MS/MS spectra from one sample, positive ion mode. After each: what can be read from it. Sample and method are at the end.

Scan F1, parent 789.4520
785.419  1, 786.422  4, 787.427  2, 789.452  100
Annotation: Tentative composition C34H70NaO18+. This scan alone may not settle the call. RT 4.2 min.

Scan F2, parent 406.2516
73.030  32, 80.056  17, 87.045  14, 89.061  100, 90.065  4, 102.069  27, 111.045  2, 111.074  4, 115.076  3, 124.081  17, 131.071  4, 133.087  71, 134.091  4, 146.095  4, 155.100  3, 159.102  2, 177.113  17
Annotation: Fragments with one fitting formula: 89.061 C4H9O2+, 87.045 C4H7O2+, 73.030 C3H5O2+. Often a marker: 89.061 (polyethylene glycol unit); isomers are possible. RT 4.2 min.

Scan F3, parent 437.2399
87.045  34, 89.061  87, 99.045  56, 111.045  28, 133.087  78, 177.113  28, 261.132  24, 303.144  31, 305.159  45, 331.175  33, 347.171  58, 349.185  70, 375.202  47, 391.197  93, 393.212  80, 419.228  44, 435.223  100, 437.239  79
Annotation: Mass differences fit H2O to 419.228, C2H6O to 391.197. Candidate ion formulas, none certain: C20H37O10+, score 0.61; C21H33N4O6+, score 0.11. The first would be C20H36O10 as [M+H]+. Assuming C20H37O10+: assigned ions: 419.228 C20H35O9+, 393.212 C18H33O9+, 391.197 C18H31O9+, 375.202 C18H31O8+, 349.185 C16H29O8+, 347.171 C16H27O8+, 331.175 C16H27O7+, 305.159 C14H25O7+, 303.144 C14H23O7+, 261.132 C12H21O6+, 177.113 C8H17O4+, 133.087 C6H13O3+, 111.045 C6H7O2+, 99.045 C5H7O2+, 89.061 C4H9O2+, 87.045 C4H7O2+. RT 4.2 min.

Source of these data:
Species: Homo sapiens
Instrument: maXis
Extract: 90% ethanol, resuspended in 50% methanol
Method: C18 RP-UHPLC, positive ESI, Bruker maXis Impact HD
Material: feces (swab extract)
Title: feeding study
Accession: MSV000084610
